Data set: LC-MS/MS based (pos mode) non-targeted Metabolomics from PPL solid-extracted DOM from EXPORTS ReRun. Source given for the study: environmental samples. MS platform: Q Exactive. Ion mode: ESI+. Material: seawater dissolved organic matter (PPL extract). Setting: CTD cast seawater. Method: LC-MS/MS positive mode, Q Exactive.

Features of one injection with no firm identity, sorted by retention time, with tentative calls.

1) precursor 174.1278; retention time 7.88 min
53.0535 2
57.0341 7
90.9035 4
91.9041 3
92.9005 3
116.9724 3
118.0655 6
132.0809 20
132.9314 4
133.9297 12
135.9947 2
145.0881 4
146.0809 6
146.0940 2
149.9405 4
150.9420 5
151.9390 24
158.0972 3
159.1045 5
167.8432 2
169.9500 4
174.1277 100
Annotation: The ion is C12H16N+.

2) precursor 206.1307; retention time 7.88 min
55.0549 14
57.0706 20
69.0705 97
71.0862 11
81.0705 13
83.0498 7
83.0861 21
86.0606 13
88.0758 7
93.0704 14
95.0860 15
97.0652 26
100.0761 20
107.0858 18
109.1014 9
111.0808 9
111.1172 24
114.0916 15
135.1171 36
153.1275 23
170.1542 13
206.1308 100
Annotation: Neutral losses: HCl to 170.1542. Small ions: 170.1542 C10H20NO+, 153.1275 C10H17O+, 135.1171 C10H15+, 114.0916 C6H12NO+, 111.1172 C8H15+, 111.0808 C7H11O+, 109.1014 C8H13+, 107.0858 C8H11+, 100.0761 C5H10NO+, 97.0652 C6H9O+, 95.0860 C7H11+, 93.0704 C7H9+, 88.0758 C4H10NO+, 86.0606 C4H8NO+, 83.0861 C6H11+, 83.0498 C5H7O+, 81.0705 C6H9+, 71.0862 C5H11+, 69.0705 C5H9+.

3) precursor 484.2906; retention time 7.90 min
57.0705 10 = C4H9+
74.0971 100 = C4H12N+
101.0602 31 = C5H9O2+
217.7463 11
217.7720 5
303.3244 5
Annotation: Ion formula probably C25H42NO8+. This scan alone may not settle the call. Confidence 0.71.

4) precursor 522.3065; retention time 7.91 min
57.0706 10 = C4H9+
74.0970 100 = C4H12N+
303.3352 4
Annotation: Tentatively CCC(C)NC(Cc1ccc(OC(=O)C(C)(C)C)c(OC(=O)C(C)(C)C)c1)(OC(=O)C(C)(C)C)C(=O)O or a related isomer (C28H43NO8, [M+H]+). This scan alone may not settle the call. Confidence 0.50.
Possible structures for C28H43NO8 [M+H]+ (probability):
  CCC(C)NC(Cc1ccc(OC(=O)C(C)(C)C)c(OC(=O)C(C)(C)C)c1)(OC(=O)C(C)(C)C)C(=O)O (13%)
  CCC(C)NC(Cc1ccc(OC(=O)C(C)(C)C)c(OC(=O)C(C)(C)C)c1)(OC(=O)C(C)CC)C(=O)O (3%)
  something else (84%)

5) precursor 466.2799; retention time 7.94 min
57.0706 10 = C4H9+
74.0970 100 = C4H12N+
299.1396 3
303.3368 5
Annotation: Ion formula probably C25H40NO7+. Another ion of the same compound would help confirm this. Confidence 0.58.

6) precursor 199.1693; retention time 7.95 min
55.0549 11 = C4H7+
55.9351 8
67.0549 25 = C5H7+
69.0706 11 = C5H9+
71.0497 10 = C4H7O+
74.0970 100
79.0546 6 = C6H7+
81.0704 63 = C6H9+
83.0861 21 = C6H11+
85.0653 8 = C5H9O+
93.0704 17 = C7H9+
95.0860 18 = C7H11+
99.0809 7 = C6H11O+
100.0762 31
107.0859 24 = C8H11+ (loss of C4H12O2)
121.1015 14 = C9H13+ (loss of C3H10O2)
123.1171 17 = C9H15+ (loss of C3H8O2)
128.9508 14
146.9613 13
163.1481 16 = C12H19+ (loss of 2 H2O)
171.1164 6
199.1693 35 = C12H23O2+ precursor
Annotation: The ion is C12H23O2+. Confidence 1.00.

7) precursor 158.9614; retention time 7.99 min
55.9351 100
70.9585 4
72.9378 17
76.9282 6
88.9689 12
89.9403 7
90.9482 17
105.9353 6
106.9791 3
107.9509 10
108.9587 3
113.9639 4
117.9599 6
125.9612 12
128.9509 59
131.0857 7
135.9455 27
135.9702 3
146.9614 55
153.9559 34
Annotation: Likely inorganic or metal-containing ion. Confidence 0.80.

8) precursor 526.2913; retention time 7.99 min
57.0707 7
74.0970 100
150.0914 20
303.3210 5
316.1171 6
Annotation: Small ions: 150.0914 C9H12NO+, 74.0970 C4H12N+. Candidate ion formulas, none certain: C29H40N3O6+, score 0.20.

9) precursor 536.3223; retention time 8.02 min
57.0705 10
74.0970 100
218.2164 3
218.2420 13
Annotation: Small ions: 74.0970 C4H12N+, 57.0705 C4H9+.

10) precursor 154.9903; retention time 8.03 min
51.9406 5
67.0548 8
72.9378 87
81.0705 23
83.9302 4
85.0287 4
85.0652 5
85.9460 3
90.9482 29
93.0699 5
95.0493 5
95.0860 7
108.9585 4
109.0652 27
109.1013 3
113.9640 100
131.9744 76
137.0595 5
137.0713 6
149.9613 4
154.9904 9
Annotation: Likely inorganic or metal-containing ion. Confidence 0.80.

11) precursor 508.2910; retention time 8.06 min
57.0706 11 = C4H9+
74.0970 100 = C4H12N+
216.9931 24
231.2418 3
303.3227 4
Annotation: Ion formula probably C27H42NO8+. This scan alone may not settle the call. Confidence 0.82.
Possible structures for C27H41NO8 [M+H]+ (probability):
  CCCC(=O)OC(Cc1ccc(OC(=O)C(C)CC)c(OC(=O)C(C)CC)c1)(NC(C)CC)C(=O)O (8%)
  CCCCCC(=O)OC(Cc1ccc(OC(=O)C(C)C)c(OC(=O)C(C)C)c1)(NC(C)CC)C(=O)O (3%)
  CCCC(=O)OC(Cc1ccc(OC(=O)CC(C)C)c(OC(=O)CC(C)C)c1)(NC(C)CC)C(=O)O (3%)
  CCC(C)NC(Cc1ccc(OC(=O)C(C)C)c(OC(=O)C(C)C)c1)(OC(=O)CC(C)(C)C)C(=O)O (3%)
  something else (83%)

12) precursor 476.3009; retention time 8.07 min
57.0705 10 = C4H9+
74.0970 100 = C4H12N+
219.9276 15
238.9962 3
Annotation: Ion formula probably C27H42NO6+. This scan alone may not settle the call. Confidence 0.73.

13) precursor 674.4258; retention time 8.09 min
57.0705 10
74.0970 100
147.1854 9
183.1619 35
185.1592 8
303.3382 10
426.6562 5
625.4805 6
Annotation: Small ions: 74.0970 C4H12N+, 57.0705 C4H9+. Candidate ion formulas, none certain: C38H60NO9+, score 0.36.

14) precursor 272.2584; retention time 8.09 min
57.0706 14 = C4H9+
58.0658 33 = C3H8N+
68.0663 1
71.0861 8 = C5H11+
85.1017 4 = C6H13+
104.0710 40 = C4H10NO2+
272.2583 100 = C16H34NO2+ precursor
Annotation: Likely 2-(Dodecyldimethylammonio)acetate, CCCCCCCCCCCC[N+](C)(C)CC(=O)[O-] or a close isomer (C16H33NO2, [M+H]+). Likely class: Carboxylic acids and derivatives. Confidence 0.82.
Possible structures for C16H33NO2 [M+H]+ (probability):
  2-(Dodecyldimethylammonio)acetate, CCCCCCCCCCCC[N+](C)(C)CC(=O)[O-] (82%)
  something else (18%)

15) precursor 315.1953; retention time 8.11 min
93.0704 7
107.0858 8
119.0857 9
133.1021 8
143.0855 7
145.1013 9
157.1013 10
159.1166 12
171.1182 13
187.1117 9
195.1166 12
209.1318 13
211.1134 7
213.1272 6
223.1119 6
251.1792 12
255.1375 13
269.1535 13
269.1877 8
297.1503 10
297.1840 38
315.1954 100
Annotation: The ion is C20H27O3+.

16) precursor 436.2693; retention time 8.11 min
57.0706 11 = C4H9+
74.0970 100 = C4H12N+
75.1003 4
173.0284 3
194.0813 3
303.3353 7
424.1855 3
Annotation: Ion formula probably C24H38NO6+. Another ion of the same compound would help confirm this. Confidence 0.67.

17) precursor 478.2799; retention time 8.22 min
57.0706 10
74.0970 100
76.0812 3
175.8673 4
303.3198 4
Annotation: Small ions: 74.0970 C4H12N+. Candidate ion formulas, none certain: C26H40NO7+, score 0.33.

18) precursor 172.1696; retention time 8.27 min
57.0706 10 = C4H9+ (piece *CCCC)
69.0705 2 = C5H9+
71.0498 1 = C4H7O+
71.0861 4 = C5H11+ (piece *CCCCC)
74.0606 8 = C3H8NO+ (loss of C7H14)
81.0704 1
85.1018 1 = C6H13+ (piece *CCCCCC)
88.0762 28 = C4H10NO+ (piece *CCCC(N)=O)
89.9405 1
90.9038 1
95.0859 1
100.0761 1 = C5H10NO+ (piece *CCCCC(N)=O)
102.0917 15 = C5H12NO+ (piece *CCCCC(N)=O)
107.9508 1
116.1072 3 = C6H14NO+ (piece *CCCCCC(N)=O)
125.9615 1
130.1227 1
130.9666 2
131.9300 1
148.9770 5
149.9404 3
172.1695 100 = C10H22NO+ precursor
Annotation: [M+H]+ of C10H21NO, probably Decanamide, CCCCCCCCCC(N)=O. Likely class: Fatty Acyls. Confidence 0.73.
Possible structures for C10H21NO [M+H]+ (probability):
  Decanamide, CCCCCCCCCC(N)=O (73%)
  something else (27%)

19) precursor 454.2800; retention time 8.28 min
54.9245 4
57.0707 11 = C4H9+
74.0970 100 = C4H12N+
117.9627 4
217.8636 16
217.8909 13
272.9245 4
303.3363 7
398.3528 4
Annotation: Ion formula probably C24H40NO7+. This scan alone may not settle the call. Confidence 0.70.

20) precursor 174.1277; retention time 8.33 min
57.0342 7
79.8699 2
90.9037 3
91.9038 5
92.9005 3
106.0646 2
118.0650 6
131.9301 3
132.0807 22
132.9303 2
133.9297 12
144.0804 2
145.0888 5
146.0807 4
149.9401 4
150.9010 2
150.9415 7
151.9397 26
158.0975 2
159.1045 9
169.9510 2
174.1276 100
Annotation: The ion is C12H16N+.

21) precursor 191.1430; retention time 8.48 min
81.0705 11 = C6H9+
93.0703 3 = C7H9+ (loss of C6H10O)
105.0703 3 = C8H9+ (loss of C5H10O)
107.0858 7 = C8H11+ (loss of C5H8O)
116.9662 6
117.0700 3 = C9H9+ (loss of C4H10O)
121.0650 10 = C8H9O+ (loss of C5H10)
121.1014 4 = C9H13+ (loss of C4H6O)
131.0856 6 = C10H11+ (loss of C3H8O)
133.1010 6 = C10H13+ (loss of C3H6O)
135.0805 6 = C9H11O+ (loss of C4H8)
135.1171 3 = C10H15+ (loss of C3H4O)
139.9817 11
145.1019 8 = C11H13+ (loss of C2H6O)
149.0962 4 = C10H13O+ (loss of C3H6)
154.9698 3
163.1114 3 = C11H15O+ (loss of C2H4)
167.9770 16
168.9398 3
173.0964 10
173.1330 4 = C13H17+ (loss of H2O)
191.1430 100 = C13H19O+ precursor
Annotation: The ion is C13H19O+. Confidence 0.98.

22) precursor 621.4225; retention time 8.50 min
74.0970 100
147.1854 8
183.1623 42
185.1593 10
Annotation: Small ions: 74.0970 C4H12N+. Candidate ion formulas, none certain: C33H57N4O7+, score 0.09.
